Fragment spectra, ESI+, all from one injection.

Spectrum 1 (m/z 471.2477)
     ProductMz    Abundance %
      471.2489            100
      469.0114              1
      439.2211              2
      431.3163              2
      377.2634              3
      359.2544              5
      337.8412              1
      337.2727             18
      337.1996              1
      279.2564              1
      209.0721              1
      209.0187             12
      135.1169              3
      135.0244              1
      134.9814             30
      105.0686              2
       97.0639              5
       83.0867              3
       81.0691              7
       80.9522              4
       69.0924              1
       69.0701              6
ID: [M+Na]+ of C22H41O7P; a weak lead is CCCCCC=CCC=CCCCCCCCC(=O)OCC(O)COP(=O)(O)OC or something close to it. Class: Glycerophospholipids. A better scan would help confirm this. (p = 0.52). RT = 5.5 min.
Peak formulas, by exact mass: 69.0701 C5H9+; 81.0691 C6H9+; 97.0639 C6H9O+; 105.0686 C8H9+; 134.9814 CH5NaO4P+; 135.1169 C10H15+; 209.0187 C4H11NaO6P+; 359.2544 C21H36NaO3+ loss of CH5O4P; 377.2634 C21H38NaO4+ loss of CH3O3P; 439.2211 C21H37NaO6P+ loss of CH4O; 471.2489 C22H41NaO7P+ precursor
Structure candidates for C22H41O7P [M+Na]+, most likely first: CCCCCC=CCC=CCCCCCCCC(=O)OCC(O)COP(=O)(O)OC: 35%; CCCCCC=CCC=CCCCCCCCC(=O)OC(CO)COP(=O)(O)OC (in silico): 5%; something else: 60%

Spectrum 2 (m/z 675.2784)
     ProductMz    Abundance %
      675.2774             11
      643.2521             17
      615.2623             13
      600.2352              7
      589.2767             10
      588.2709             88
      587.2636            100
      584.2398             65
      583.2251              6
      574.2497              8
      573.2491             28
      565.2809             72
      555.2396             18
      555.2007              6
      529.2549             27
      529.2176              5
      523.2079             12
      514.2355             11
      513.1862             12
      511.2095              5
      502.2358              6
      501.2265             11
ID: C37H40N4NaO7+; most likely C37H40N4O7 as [M+Na]+. No structure assigned. A better scan would help confirm this. (p = 0.80). RT = 5.8 min.
Peak formulas, by exact mass: 583.2251 C37H31N2O5+ loss of H9N2NaO2; 600.2352 C36H35NNaO6+ loss of CH5N3O; 615.2623 C37H35N4O5+ loss of H5NaO2; 643.2521 C36H36N4NaO6+ loss of CH4O; 675.2774 C37H40N4NaO7+ precursor
Structure candidates for C37H40N4O7 [M+Na]+, most likely first: C=Cc1c(C)c2cc3nc(c(C(=O)C(=O)OC)c4[nH]c(cc5nc(cc1[nH]2)C(C)=C5CC)c(C)c4C(=O)OC)C(CCC(=O)OC)C3C: 25%; C=Cc1c(C)c2cc3nc(c4c5nc(cc6[nH]c(cc1[nH]2)c(C)c6CC)C(C)=C5C(=O)OC4(OC)C(=O)OC)C(CCC(=O)OC)C3C: 11%; something else: 64%

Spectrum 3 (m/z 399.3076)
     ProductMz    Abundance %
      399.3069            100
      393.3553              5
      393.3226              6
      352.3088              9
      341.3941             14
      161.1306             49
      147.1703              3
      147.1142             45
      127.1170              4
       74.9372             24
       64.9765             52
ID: Tentative composition C21H44NaO5+. A better scan would help confirm this. RT = 5.8 min

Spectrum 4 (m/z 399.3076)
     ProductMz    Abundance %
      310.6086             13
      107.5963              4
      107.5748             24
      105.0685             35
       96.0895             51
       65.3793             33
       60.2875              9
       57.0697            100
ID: C21H44NaO5+; most likely C21H44O5 as [M+Na]+. No structure assigned. A better scan would help confirm this. (p = 0.73). RT = 5.9 min.
Peak formulas, by exact mass: 57.0697 C4H9+; 105.0685 C8H9+
Structure candidates for C21H44O5 [M+Na]+, most likely first: 2-[2-[2-(2-tridecoxyethoxy)ethoxy]ethoxy]ethanol, CCCCCCCCCCCCCOCCOCCOCCOCCO: 35%; something else: 65%

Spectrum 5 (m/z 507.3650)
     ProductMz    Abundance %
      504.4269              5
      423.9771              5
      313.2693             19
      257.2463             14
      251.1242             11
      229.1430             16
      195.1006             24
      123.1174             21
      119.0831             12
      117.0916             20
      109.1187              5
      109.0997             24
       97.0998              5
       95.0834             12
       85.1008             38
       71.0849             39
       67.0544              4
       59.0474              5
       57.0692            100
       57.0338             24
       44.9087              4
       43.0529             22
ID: Tentative composition C28H52NaO6+. RT = 5.9 min.
Peak formulas, by exact mass: 57.0338 C3H5O+; 57.0692 C4H9+; 67.0544 C5H7+; 71.0849 C5H11+; 85.1008 C6H13+; 97.0998 C7H13+; 109.0997 C8H13+; 117.0916 C6H13O2+; 123.1174 C9H15+; 195.1006 C11H15O3+; 229.1430 C12H21O4+; 251.1242 C12H20NaO4+; 257.2463 C16H33O2+

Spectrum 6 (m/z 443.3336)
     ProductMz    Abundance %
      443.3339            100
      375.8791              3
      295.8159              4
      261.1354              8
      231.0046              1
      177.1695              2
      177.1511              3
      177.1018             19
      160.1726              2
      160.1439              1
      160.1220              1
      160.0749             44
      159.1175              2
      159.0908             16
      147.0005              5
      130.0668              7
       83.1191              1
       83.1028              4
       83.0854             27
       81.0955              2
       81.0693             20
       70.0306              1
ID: Tentative composition C23H48NaO6+. A better scan would help confirm this. RT = 5.9 min

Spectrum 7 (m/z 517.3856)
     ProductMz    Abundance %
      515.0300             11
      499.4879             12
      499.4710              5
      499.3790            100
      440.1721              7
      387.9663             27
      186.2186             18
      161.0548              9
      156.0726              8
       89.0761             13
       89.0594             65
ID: By mass alone: 89.0594 C4H9O2+. Often a marker: 89.0594 (polyethylene glycol unit); isomers are possible. Candidate ion formulas, none certain: C32H53O5+, score 0.61. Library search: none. RT = 6.1 min

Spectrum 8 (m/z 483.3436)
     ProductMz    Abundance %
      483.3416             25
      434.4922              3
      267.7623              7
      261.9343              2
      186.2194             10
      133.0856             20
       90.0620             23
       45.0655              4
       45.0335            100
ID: By mass alone: 45.0335 C2H5O+. Candidate ion formulas, none certain: C24H52O7P+, score 0.18. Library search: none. RT = 6.1 min

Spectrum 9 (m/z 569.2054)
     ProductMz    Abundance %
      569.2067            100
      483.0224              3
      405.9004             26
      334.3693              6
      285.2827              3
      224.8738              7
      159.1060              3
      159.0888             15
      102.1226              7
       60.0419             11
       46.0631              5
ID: Tentative composition C30H34ClN2O7+. A better scan would help confirm this. RT = 6.2 min

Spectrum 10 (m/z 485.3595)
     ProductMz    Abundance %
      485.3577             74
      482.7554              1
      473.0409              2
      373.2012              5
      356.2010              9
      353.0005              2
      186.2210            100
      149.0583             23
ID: Tentative composition C29H50NaO4+. This ion alone may not settle the call. RT = 6.3 min

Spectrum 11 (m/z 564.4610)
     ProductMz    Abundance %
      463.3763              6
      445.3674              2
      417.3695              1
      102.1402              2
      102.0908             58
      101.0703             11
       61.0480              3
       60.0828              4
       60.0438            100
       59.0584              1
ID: Tentative composition C32H63NNaO5+. This ion alone may not settle the call. (p = 0.68). RT = 6.3 min.
Peak formulas, by exact mass: 60.0438 C2H6NO+; 102.0908 C5H12NO+

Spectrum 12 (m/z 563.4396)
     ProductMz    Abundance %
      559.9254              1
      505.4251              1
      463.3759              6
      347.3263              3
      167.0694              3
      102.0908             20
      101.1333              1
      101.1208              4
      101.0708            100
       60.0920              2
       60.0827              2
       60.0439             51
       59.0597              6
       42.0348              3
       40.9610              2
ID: By mass alone: 101.0708 C4H9N2O+, 60.0439 C2H6NO+, 59.0597 C2H7N2+. Candidate ion formulas, none certain: C33H59N2O5+, score 0.16. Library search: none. RT = 6.3 min

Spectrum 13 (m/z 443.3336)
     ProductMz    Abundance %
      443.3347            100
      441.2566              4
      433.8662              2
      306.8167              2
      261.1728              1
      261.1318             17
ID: Tentative composition C23H48NaO6+. Class: Organooxygen compounds. (p = 0.52). RT = 6.4 min.
Peak formulas, by exact mass: 261.1318 C10H22NaO6+ loss of C13H26; 443.3347 C23H48NaO6+ precursor
Structure candidates for C23H48O6 [M+Na]+, most likely first: 2-[2-[2-[2-(2-tridecoxyethoxy)ethoxy]ethoxy]ethoxy]ethanol, CCCCCCCCCCCCCOCCOCCOCCOCCOCCO: 28%; something else: 72%

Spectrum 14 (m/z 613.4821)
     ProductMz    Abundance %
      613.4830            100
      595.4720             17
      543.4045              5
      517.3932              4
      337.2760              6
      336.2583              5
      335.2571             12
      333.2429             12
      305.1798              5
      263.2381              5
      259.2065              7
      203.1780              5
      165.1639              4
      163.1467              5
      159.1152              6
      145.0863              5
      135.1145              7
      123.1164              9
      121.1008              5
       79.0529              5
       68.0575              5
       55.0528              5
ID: Tentative composition C39H65O5+. RT = 6.4 min.
Peak formulas, by exact mass: 79.0529 C6H7+; 121.1008 C9H13+; 123.1164 C9H15+; 145.0863 C7H13O3+; 159.1152 C12H15+; 163.1467 C12H19+; 165.1639 C12H21+; 203.1780 C15H23+; 259.2065 C18H27O+; 263.2381 C18H31O+; 333.2429 C21H33O3+; 335.2571 C21H35O3+; 543.4045 C34H55O5+ loss of C5H10; 595.4720 C39H63O4+ loss of H2O; 613.4830 C39H65O5+ precursor

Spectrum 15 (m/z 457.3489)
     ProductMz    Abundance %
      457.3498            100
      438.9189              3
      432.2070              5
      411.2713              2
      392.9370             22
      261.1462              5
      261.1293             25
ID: Tentative composition C24H50NaO6+. A better scan would help confirm this. RT = 6.6 min

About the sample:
Organism or sample type: Thapsia garganica
Preparation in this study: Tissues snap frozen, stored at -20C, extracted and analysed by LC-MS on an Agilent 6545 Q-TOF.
Study: Thapsia Chemical Defense
Keywords: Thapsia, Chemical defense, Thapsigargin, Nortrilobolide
